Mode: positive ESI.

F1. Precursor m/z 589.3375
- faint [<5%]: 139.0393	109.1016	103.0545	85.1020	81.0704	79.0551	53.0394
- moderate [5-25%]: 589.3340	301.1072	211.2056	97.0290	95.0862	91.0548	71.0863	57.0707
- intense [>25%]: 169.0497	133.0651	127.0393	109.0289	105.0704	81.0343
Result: Low-mass fragments fit 169.0497 C8H9O4+, 127.0393 C6H7O3+, 109.0289 C6H5O2+, 105.0704 C8H9+, 97.0290 C5H5O2+, 91.0548 C7H7+. Formula: undetermined. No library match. RT 5.8 min.

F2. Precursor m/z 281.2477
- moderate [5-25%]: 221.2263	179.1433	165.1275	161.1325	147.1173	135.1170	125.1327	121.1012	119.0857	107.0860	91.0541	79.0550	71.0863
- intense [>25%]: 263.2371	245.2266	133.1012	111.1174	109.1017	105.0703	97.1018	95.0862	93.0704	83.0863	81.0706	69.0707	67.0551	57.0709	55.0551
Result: Low-mass fragments fit 165.1275 C11H17O+, 135.1170 C10H15+, 125.1327 C9H17+, 121.1012 C9H13+, 111.1174 C8H15+, 109.1017 C8H13+, 107.0860 C8H11+, 97.1018 C7H13+, 95.0862 C7H11+, 93.0704 C7H9+. Formula: undetermined. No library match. RT 5.7 min.

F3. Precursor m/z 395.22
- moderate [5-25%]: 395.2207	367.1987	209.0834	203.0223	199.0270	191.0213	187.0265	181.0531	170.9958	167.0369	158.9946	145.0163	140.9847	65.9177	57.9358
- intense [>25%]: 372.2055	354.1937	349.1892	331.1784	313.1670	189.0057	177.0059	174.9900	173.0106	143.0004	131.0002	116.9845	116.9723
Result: Likely calcium adduct ion: CaC17H36N2O4Na+. This scan alone may not settle the call. RT 5.9 min.

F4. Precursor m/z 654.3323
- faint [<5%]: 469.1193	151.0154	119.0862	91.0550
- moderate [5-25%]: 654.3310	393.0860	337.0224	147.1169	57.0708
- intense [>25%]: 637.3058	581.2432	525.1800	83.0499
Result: Low-mass fragments fit 147.1169 C11H15+. Formula: undetermined. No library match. RT 5.7 min.

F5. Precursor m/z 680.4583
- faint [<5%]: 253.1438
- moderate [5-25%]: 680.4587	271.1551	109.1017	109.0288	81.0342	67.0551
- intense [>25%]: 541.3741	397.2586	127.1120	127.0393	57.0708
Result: Low-mass fragments fit 127.1120 C8H15O+, 127.0393 C6H7O3+, 109.1017 C8H13+, 109.0288 C6H5O2+. Formula: undetermined. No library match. RT 5.9 min.

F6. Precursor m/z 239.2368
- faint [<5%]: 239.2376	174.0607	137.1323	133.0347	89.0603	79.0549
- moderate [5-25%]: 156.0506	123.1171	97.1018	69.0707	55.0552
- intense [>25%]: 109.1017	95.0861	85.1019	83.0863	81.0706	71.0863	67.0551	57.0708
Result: Low-mass fragments fit 123.1171 C9H15+, 109.1017 C8H13+, 97.1018 C7H13+, 95.0861 C7H11+. Formula: undetermined. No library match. RT 5.6 min.

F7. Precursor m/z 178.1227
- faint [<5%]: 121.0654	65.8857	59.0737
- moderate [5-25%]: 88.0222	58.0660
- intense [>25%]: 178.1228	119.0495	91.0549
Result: Low-mass fragments fit 121.0654 C8H9O+, 91.0549 C7H7+. Formula: undetermined. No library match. RT 5.7 min.

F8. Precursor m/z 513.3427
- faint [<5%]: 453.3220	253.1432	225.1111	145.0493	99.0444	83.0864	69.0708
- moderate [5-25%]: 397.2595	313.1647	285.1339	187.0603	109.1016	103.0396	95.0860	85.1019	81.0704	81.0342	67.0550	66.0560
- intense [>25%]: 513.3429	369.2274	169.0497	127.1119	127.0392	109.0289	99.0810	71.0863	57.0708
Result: Low-mass fragments fit 169.0497 C8H9O4+, 127.1119 C8H15O+, 127.0392 C6H7O3+, 109.1016 C8H13+, 109.0289 C6H5O2+, 103.0396 C4H7O3+, 99.0810 C6H11O+, 95.0860 C7H11+, 81.0704 C6H9+. Formula: undetermined. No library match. RT 5.5 min.

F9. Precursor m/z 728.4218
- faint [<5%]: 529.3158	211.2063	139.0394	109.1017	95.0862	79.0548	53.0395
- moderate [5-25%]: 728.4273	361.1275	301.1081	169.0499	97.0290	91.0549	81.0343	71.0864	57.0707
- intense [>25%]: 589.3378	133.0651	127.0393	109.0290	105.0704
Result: Low-mass fragments fit 169.0499 C8H9O4+, 127.0393 C6H7O3+, 109.0290 C6H5O2+, 105.0704 C8H9+, 97.0290 C5H5O2+. Formula: undetermined. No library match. RT 5.8 min.

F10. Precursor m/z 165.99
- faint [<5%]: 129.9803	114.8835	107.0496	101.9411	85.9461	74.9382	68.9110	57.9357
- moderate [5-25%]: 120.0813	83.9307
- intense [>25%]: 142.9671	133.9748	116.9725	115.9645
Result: Reads as inorganic or metal-containing ion. RT 5.8 min.

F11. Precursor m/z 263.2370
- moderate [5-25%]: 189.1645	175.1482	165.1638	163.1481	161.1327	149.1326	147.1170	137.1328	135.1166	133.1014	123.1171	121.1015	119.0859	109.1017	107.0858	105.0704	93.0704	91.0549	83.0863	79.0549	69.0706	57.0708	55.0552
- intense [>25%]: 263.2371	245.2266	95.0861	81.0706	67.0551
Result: Low-mass fragments fit 165.1638 C12H21+, 163.1481 C12H19+, 161.1327 C12H17+, 149.1326 C11H17+, 147.1170 C11H15+, 137.1328 C10H17+, 133.1014 C10H13+, 123.1171 C9H15+, 121.1015 C9H13+, 119.0859 C9H11+, 109.1017 C8H13+, 107.0858 C8H11+, 105.0704 C8H9+, 95.0861 C7H11+, 93.0704 C7H9+. Formula: undetermined. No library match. RT 5.6 min.

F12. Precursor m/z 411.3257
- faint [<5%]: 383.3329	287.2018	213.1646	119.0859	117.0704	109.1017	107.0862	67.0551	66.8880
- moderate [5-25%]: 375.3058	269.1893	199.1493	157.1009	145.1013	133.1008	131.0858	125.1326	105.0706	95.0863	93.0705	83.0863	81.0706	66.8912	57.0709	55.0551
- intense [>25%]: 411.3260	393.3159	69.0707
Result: Low-mass fragments fit 145.1013 C11H13+, 131.0858 C10H11+, 125.1326 C9H17+, 107.0862 C8H11+, 93.0705 C7H9+. Formula: undetermined. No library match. RT 5.6 min.

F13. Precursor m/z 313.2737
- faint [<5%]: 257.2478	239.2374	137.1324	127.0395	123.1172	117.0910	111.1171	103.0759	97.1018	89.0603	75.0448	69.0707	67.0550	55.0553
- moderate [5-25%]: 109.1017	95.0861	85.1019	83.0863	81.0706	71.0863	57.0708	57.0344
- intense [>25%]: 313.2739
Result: Low-mass fragments fit 123.1172 C9H15+, 109.1017 C8H13+, 103.0759 C5H11O2+, 97.1018 C7H13+, 95.0861 C7H11+. Formula: undetermined. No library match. RT 5.7 min.

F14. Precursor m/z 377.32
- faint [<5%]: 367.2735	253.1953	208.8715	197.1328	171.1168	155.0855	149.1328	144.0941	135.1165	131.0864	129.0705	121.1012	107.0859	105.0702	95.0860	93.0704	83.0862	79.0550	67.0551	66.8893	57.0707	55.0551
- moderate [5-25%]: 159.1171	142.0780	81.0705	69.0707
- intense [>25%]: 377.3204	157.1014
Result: Low-mass fragments fit 171.1168 C13H15+, 159.1171 C12H15+, 157.1014 C12H13+, 149.1328 C11H17+, 107.0859 C8H11+, 93.0704 C7H9+. Formula: undetermined. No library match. RT 5.6 min.

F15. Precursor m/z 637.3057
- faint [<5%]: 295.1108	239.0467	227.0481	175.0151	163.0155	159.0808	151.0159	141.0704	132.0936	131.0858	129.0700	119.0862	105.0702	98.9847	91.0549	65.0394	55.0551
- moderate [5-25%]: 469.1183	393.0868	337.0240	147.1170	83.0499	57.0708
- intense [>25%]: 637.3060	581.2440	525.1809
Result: Low-mass fragments fit 147.1170 C11H15+, 141.0704 C11H9+, 119.0862 C9H11+, 105.0702 C8H9+, 91.0549 C7H7+. Formula: undetermined. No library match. RT 5.7 min.

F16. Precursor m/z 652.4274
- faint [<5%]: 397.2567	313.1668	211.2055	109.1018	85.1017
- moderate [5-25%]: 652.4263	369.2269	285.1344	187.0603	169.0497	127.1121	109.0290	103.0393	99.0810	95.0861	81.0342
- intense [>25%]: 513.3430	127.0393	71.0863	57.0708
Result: Low-mass fragments fit 169.0497 C8H9O4+, 127.1121 C8H15O+, 127.0393 C6H7O3+, 109.0290 C6H5O2+, 103.0393 C4H7O3+, 99.0810 C6H11O+, 95.0861 C7H11+. Formula: undetermined. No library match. RT 5.6 min.

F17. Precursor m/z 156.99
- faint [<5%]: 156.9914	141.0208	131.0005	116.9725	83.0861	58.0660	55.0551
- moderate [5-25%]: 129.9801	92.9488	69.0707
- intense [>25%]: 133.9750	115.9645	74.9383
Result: Reads as inorganic or metal-containing ion. RT 5.9 min.

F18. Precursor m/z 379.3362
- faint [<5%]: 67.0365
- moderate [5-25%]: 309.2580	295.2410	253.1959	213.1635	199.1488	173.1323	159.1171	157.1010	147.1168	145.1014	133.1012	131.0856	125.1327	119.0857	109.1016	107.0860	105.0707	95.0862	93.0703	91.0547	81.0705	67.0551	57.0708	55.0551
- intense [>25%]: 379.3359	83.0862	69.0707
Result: Low-mass fragments fit 159.1171 C12H15+, 147.1168 C11H15+, 145.1014 C11H13+, 133.1012 C10H13+, 131.0856 C10H11+, 125.1327 C9H17+, 119.0857 C9H11+, 109.1016 C8H13+, 107.0860 C8H11+, 95.0862 C7H11+, 93.0703 C7H9+, 91.0547 C7H7+, 81.0705 C6H9+. Formula: undetermined. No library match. RT 5.5 min.

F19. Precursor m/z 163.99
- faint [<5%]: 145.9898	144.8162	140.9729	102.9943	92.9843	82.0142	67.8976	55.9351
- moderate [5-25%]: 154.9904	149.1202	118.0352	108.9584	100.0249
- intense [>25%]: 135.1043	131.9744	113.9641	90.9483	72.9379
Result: Reads as inorganic or metal-containing ion. RT 5.8 min.

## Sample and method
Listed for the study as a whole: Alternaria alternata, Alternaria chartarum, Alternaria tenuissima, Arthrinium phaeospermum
Instrument: Q Exactive Plus
Preparation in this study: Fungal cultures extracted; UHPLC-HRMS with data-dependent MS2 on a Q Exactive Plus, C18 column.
Sample metadata: method: UHPLC-HRMS ddMS2 C18 Q Exactive Plus
Dataset: environmental fungi dataset 01
